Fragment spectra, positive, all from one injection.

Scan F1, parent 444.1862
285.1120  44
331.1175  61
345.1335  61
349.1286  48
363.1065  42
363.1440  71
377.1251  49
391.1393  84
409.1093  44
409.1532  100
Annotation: Likely formula C20H26O10 ([M+NH4]+, ion C20H30NO10+). tR 260 s.
Annotated peaks: 391.1393: C20H23O8+ loss of 2 H2O + NH3; 363.1440: C19H23O7+ loss of CH7NO3; 363.1065: C18H19O8+ loss of C2H11NO2; 349.1286: C18H21O7+ loss of C2H9NO3; 345.1335: C19H21O6+ loss of CH9NO4; 331.1175: C18H19O6+ loss of C2H11NO4; 285.1120: C17H17O4+ loss of C3H13NO6

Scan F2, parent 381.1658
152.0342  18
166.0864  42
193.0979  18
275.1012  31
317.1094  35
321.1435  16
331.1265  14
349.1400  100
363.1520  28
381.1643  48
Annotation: Ion formula probably C18H25N2O7+. tR 260 s.
Annotated peaks: 381.1643: C18H25N2O7+ (precursor); 349.1400: C17H21N2O6+ loss of CH4O; 321.1435: C16H21N2O5+ loss of C2H4O2; 193.0979: C10H13N2O2+ loss of C8H12O5; 166.0864: C9H12NO2+; 152.0342: C7H6NO3+

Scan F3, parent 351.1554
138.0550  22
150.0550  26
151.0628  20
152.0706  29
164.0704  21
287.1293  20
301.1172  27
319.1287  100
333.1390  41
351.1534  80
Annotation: Ion formula probably C17H23N2O6+. tR 264 s.
Ranked candidates for C17H22N2O6 [M+H]+: COCCNC(=O)c1c(-c2ccc(OC)c(OC)c2)noc1C(C)O (0.11); CCOc1cc(-c2noc(N)c2C(=O)OC)cc(OCC)c1OCC (0.10); none of these (0.79)
Annotated peaks: 351.1534: C17H23N2O6+ (precursor); 319.1287: C16H19N2O5+ loss of CH4O; 301.1172: C16H17N2O4+ loss of CH6O2; 164.0704: C9H10NO2+ loss of C8H13NO4; 152.0706: C8H10NO2+ loss of C9H13NO4; 151.0628: C8H9NO2+•; 150.0550: C8H8NO2+; 138.0550: C7H8NO2+

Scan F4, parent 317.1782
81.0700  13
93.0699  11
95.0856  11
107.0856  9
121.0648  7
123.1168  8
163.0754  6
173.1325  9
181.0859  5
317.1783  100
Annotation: Tentative formulas, best first: C16H29O4S+, score 0.51. If right, neutral C16H28O4S, [M+H]+. Assuming C16H29O4S+: fragment formulas: 181.0859 C10H13O3+, 173.1325 C13H17+, 163.0754 C10H11O2+, 123.1168 C9H15+, 121.0648 C8H9O+, 107.0856 C8H11+, 95.0856 C7H11+, 93.0699 C7H9+, 81.0700 C6H9+. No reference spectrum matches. tR 267 s.

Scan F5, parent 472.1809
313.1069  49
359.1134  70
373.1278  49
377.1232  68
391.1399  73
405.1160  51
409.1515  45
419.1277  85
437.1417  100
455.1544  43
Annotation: The ion is C21H30NO11+. tR 268 s.
Annotated peaks: 455.1544: C21H27O11+ loss of NH3; 391.1399: C20H23O8+ loss of CH7NO3; 377.1232: C19H21O8+ loss of C2H9NO3; 373.1278: C20H21O7+ loss of CH9NO4; 359.1134: C19H19O7+ loss of C2H11NO4; 313.1069: C18H17O5+ loss of C3H13NO6

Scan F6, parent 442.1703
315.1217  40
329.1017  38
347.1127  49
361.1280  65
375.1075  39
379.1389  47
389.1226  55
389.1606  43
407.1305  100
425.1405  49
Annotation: Likely formula C20H24O10 ([M+NH4]+, ion C20H28NO10+). tR 269 s.
Annotated peaks: 389.1226: C20H21O8+ loss of 2 H2O + NH3; 379.1389: C19H23O8+ loss of CH5NO2; 375.1075: C19H19O8+ loss of CH9NO2; 361.1280: C19H21O7+ loss of CH7NO3; 347.1127: C18H19O7+ loss of C2H9NO3; 329.1017: C18H17O6+ loss of C2H11NO4; 315.1217: C18H19O5+ loss of C2H9NO5

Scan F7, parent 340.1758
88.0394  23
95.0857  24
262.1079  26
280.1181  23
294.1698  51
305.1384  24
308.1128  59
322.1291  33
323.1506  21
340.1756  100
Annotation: The ion is C17H26NO6+. This scan alone may not settle the call. tR 270 s.
Annotated peaks: 340.1756: C17H26NO6+ (precursor); 305.1384: C17H21O5+ loss of H2O + NH3; 294.1698: C16H24NO4+ loss of CH2O2; 280.1181: C14H18NO5+ loss of C3H8O; 262.1079: C14H16NO4+ loss of C3H10O2; 95.0857: C7H11+

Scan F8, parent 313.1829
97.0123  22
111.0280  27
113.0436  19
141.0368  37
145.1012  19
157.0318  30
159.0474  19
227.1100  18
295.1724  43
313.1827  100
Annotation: Ion formula probably C17H29O3S+. tR 270 s.

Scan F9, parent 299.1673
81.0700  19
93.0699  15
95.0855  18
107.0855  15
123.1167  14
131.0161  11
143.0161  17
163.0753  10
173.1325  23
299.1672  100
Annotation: Ion formula probably C16H27O3S+. tR 272 s.
Annotated peaks: 299.1672: C16H27O3S+ (precursor); 173.1325: C13H17+ loss of C3H10O3S; 163.0753: C10H11O2+ loss of C6H16OS; 143.0161: C6H7O2S+ loss of C10H20O; 131.0161: C5H7O2S+ loss of C11H20O; 123.1167: C9H15+ loss of C7H12O3S; 107.0855: C8H11+ loss of C8H16O3S; 95.0855: C7H11+; 93.0699: C7H9+; 81.0700: C6H9+

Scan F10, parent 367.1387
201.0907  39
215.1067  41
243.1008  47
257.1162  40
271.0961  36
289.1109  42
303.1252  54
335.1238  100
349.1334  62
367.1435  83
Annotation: Likely formula C18H22O8 ([M+H]+, ion C18H23O8+). tR 273 s.

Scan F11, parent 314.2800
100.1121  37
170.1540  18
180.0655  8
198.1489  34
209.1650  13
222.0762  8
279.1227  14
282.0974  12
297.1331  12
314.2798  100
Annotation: Likely formula C17H35N3O2 ([M+H]+, ion C17H36N3O2+). tR 279 s.

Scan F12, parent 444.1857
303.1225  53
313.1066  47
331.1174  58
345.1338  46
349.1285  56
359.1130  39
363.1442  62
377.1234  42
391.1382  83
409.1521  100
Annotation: Likely formula C20H26O10 ([M+NH4]+, ion C20H30NO10+). tR 281 s.
Annotated peaks: 391.1382: C20H23O8+ loss of 2 H2O + NH3; 377.1234: C19H21O8+ loss of CH9NO2; 363.1442: C19H23O7+ loss of CH7NO3; 359.1130: C19H19O7+ loss of CH11NO3; 349.1285: C18H21O7+ loss of C2H9NO3; 345.1338: C19H21O6+ loss of CH9NO4; 331.1174: C18H19O6+ loss of C2H11NO4; 313.1066: C18H17O5+ loss of C2H13NO5; 303.1225: C17H19O5+ loss of C3H11NO5

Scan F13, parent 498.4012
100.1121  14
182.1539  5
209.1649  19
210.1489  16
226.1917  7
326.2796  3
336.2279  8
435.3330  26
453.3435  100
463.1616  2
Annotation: Precursor loses C2H7N to 453.3435. Small ions: 100.1121 C6H14N+. No formula scored well. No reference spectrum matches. tR 282 s.

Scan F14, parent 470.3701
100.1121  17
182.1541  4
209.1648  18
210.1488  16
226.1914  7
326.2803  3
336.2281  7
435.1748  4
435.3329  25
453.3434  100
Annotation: [M+NH4]+ of C24H44N4O4; best candidate, uncertain: O=C1CCCCC(=O)NCCCCCCNC(=O)CCCCC(=O)NCCCCCCN1. Likely class: Lactams. tR 282 s.
Ranked candidates for C24H44N4O4 [M+NH4]+: O=C1CCCCC(=O)NCCCCCCNC(=O)CCCCC(=O)NCCCCCCN1 (0.65); none of these (0.35)
Annotated peaks: 453.3434: C24H45N4O4+ loss of NH3; 435.3329: C24H43N4O3+ loss of H2O + NH3; 226.1914: C12H24N3O+; 210.1488: C12H20NO2+; 209.1648: C12H21N2O+; 182.1541: C11H20NO+; 100.1121: C6H14N+

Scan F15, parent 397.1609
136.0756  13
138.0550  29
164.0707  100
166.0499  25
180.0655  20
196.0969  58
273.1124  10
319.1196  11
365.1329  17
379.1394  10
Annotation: Likely calcium adduct ion: CaC12H29N4O8+. tR 283 s.

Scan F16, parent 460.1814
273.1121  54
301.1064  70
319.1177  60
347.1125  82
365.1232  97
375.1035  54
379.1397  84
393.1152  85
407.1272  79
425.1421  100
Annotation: Likely formula C20H26O11 ([M+NH4]+, ion C20H30NO11+). tR 285 s.
Annotated peaks: 379.1397: C19H23O8+ loss of CH7NO3; 365.1232: C18H21O8+ loss of C2H9NO3; 347.1125: C18H19O7+ loss of C2H11NO4; 319.1177: C17H19O6+ loss of C3H11NO5; 301.1064: C17H17O5+ loss of C3H13NO6

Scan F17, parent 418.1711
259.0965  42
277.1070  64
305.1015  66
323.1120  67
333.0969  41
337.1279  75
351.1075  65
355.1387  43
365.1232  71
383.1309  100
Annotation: Likely formula C18H24O10 ([M+NH4]+, ion C18H28NO10+). tR 285 s.
Annotated peaks: 365.1232: C18H21O8+ loss of 2 H2O + NH3; 355.1387: C17H23O8+ loss of CH5NO2; 351.1075: C17H19O8+ loss of CH9NO2; 337.1279: C17H21O7+ loss of CH7NO3; 333.0969: C17H17O7+ loss of CH11NO3; 323.1120: C16H19O7+ loss of C2H9NO3; 305.1015: C16H17O6+ loss of C2H11NO4; 277.1070: C15H17O5+ loss of C3H11NO5; 259.0965: C15H15O4+ loss of C3H13NO6

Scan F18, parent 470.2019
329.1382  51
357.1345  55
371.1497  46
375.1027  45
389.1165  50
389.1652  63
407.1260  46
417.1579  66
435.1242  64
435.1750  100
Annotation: Likely formula C22H28O10 ([M+NH4]+, ion C22H32NO10+). tR 286 s.

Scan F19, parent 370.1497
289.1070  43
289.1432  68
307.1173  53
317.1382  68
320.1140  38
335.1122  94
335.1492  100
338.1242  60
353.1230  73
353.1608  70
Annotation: Ion formula probably C17H24NO8+. tR 286 s.
Annotated peaks: 353.1230: C17H21O8+ loss of NH3; 338.1242: C16H20NO7+ loss of CH4O; 335.1122: C17H19O7+ loss of H2O + NH3; 320.1140: C16H18NO6+ loss of CH6O2; 307.1173: C16H19O6+ loss of CH5NO2; 289.1070: C16H17O5+ loss of CH7NO3

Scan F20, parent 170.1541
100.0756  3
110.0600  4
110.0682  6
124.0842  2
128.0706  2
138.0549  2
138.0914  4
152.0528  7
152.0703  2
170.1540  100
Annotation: Ion formula probably C10H20NO+. May be an in-source fragment. tR 288 s.

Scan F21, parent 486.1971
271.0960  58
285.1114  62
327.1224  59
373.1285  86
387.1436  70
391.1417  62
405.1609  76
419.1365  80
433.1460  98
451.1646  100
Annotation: The ion is C22H32NO11+. This scan alone may not settle the call. tR 289 s.

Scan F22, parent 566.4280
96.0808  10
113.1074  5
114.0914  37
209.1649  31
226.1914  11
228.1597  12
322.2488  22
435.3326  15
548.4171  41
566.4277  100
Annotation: [M+H]+ of C30H55N5O5; best candidate, uncertain: O=C1CCCCCNC(=O)CCCCCNC(=O)CCCCCNC(=O)CCCCCNC(=O)CCCCCN1. tR 292 s.
Ranked candidates for C30H55N5O5 [M+H]+: O=C1CCCCCNC(=O)CCCCCNC(=O)CCCCCNC(=O)CCCCCNC(=O)CCCCCN1 (0.58); none of these (0.42)
Annotated peaks: 566.4277: C30H56N5O5+ (precursor); 548.4171: C30H54N5O4+ loss of H2O; 435.3326: C24H43N4O3+ loss of C6H13NO2; 322.2488: C18H32N3O2+; 228.1597: C12H22NO3+; 226.1914: C12H24N3O+; 209.1649: C12H21N2O+; 114.0914: C6H12NO+; 113.1074: C6H13N2+; 96.0808: C6H10N+

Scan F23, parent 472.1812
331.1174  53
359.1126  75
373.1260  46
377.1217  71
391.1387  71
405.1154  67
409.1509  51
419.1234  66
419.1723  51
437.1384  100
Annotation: The ion is C21H30NO11+. tR 293 s.
Annotated peaks: 409.1509: C20H25O9+ loss of CH5NO2; 391.1387: C20H23O8+ loss of CH7NO3; 377.1217: C19H21O8+ loss of C2H9NO3; 359.1126: C19H19O7+ loss of C2H11NO4; 331.1174: C18H19O6+ loss of C3H11NO5

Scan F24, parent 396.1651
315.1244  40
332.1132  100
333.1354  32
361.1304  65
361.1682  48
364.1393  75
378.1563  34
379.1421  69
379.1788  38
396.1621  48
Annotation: The ion is C19H26NO8+. This scan alone may not settle the call. tR 294 s.

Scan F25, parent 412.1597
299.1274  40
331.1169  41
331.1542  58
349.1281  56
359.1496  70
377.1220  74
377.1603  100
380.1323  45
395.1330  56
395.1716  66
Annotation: The ion is C17H27NNaO9+. This ion alone may not settle the call. tR 294 s.

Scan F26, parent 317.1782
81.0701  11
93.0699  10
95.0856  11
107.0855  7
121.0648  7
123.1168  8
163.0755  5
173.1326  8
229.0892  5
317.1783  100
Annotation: Small ions: 173.1326 C13H17+, 123.1168 C9H15+, 107.0855 C8H11+, 95.0856 C7H11+, 93.0699 C7H9+, 81.0701 C6H9+. Tentative formulas, best first: C16H29O4S+, score 0.50. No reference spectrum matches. tR 295 s.

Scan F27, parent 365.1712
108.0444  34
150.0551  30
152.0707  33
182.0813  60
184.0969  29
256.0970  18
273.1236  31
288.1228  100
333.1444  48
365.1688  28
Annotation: Ion formula probably C18H25N2O6+. The call may need more than this one scan. tR 297 s.
Annotated peaks: 365.1688: C18H25N2O6+ (precursor); 333.1444: C17H21N2O5+ loss of CH4O; 288.1228: C16H18NO4+ loss of C2H7NO2; 273.1236: C15H17N2O3+ loss of C3H8O3; 256.0970: C15H14NO3+ loss of C3H11NO3; 184.0969: C9H14NO3+ loss of C9H11NO3; 182.0813: C9H12NO3+ loss of C9H13NO3; 152.0707: C8H10NO2+; 150.0551: C8H8NO2+; 108.0444: C6H6NO+

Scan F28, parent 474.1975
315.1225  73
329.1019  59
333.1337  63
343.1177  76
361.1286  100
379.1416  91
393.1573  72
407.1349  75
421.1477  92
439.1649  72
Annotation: Likely formula C21H28O11 ([M+NH4]+, ion C21H32NO11+). tR 299 s.
Annotated peaks: 421.1477: C21H25O9+ loss of 2 H2O + NH3; 407.1349: C20H23O9+ loss of CH9NO2; 361.1286: C19H21O7+ loss of C2H11NO4; 343.1177: C19H19O6+ loss of C2H13NO5; 333.1337: C18H21O6+ loss of C3H11NO5; 329.1019: C18H17O6+ loss of C3H15NO5; 315.1225: C18H19O5+ loss of C3H13NO6

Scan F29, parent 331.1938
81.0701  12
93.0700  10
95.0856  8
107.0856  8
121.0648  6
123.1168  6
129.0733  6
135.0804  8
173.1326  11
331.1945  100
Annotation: Tentative formulas, best first: C17H31O4S+, score 0.64. If right, neutral C17H30O4S, [M+H]+. Assuming C17H31O4S+: fragments: 173.1326 C13H17+, 135.0804 C9H11O+, 129.0733 C7H13S+, 123.1168 C9H15+, 121.0648 C8H9O+, 107.0856 C8H11+, 95.0856 C7H11+, 93.0700 C7H9+, 81.0701 C6H9+. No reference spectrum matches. tR 299 s.

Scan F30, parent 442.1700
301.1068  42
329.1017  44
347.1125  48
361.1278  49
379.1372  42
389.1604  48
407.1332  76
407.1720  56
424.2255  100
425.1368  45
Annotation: Likely formula C20H24O10 ([M+NH4]+, ion C20H28NO10+). tR 300 s.
Annotated peaks: 407.1332: C20H23O9+ loss of H2O + NH3; 379.1372: C19H23O8+ loss of CH5NO2; 361.1278: C19H21O7+ loss of CH7NO3; 347.1125: C18H19O7+ loss of C2H9NO3; 329.1017: C18H17O6+ loss of C2H11NO4; 301.1068: C17H17O5+ loss of C3H11NO5

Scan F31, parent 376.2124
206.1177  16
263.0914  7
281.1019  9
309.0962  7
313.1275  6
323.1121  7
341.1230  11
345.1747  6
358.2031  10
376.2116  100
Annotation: The ion is C21H30NO5+. This scan alone may not settle the call. tR 301 s.
Annotated peaks: 376.2116: C21H30NO5+ (precursor); 263.0914: C14H15O5+ loss of C7H15N; 206.1177: C12H16NO2+ loss of C9H14O3

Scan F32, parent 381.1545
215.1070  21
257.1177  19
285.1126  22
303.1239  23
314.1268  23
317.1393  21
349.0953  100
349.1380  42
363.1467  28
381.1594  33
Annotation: Likely formula C19H24O8 ([M+H]+, ion C19H25O8+). tR 303 s.
Annotated peaks: 317.1393: C18H21O5+ loss of CH2O2 + H2O; 303.1239: C17H19O5+ loss of C2H6O3; 285.1126: C17H17O4+ loss of C2H8O4; 257.1177: C16H17O3+ loss of C3H8O5; 215.1070: C14H15O2+ loss of C5H10O6

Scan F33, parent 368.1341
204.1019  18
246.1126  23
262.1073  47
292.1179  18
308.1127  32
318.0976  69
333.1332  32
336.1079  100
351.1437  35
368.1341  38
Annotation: Likely formula C17H21NO8 ([M+H]+, ion C17H22NO8+). tR 304 s.
Annotated peaks: 368.1341: C17H22NO8+ (precursor); 336.1079: C16H18NO7+ loss of CH4O; 318.0976: C16H16NO6+ loss of CH6O2; 308.1127: C15H18NO6+ loss of C2H4O2; 292.1179: C15H18NO5+ loss of C2H4O3; 262.1073: C14H16NO4+ loss of C3H6O4; 246.1126: C14H16NO3+ loss of C3H6O5; 204.1019: C12H14NO2+ loss of C5H8O6

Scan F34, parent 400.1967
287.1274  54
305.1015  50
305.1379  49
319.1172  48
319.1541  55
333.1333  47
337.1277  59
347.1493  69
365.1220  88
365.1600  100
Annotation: Precursor loses H2O + NH3 to 365.1600. No formula scored well. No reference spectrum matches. tR 307 s.

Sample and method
Source given for the study: environmental samples
MS platform: Q Exactive
This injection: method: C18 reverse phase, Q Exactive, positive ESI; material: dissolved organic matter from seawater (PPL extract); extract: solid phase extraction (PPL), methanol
Title: Lab ETNP 2017 and 2018
Tags: DOM, marine metabolomes
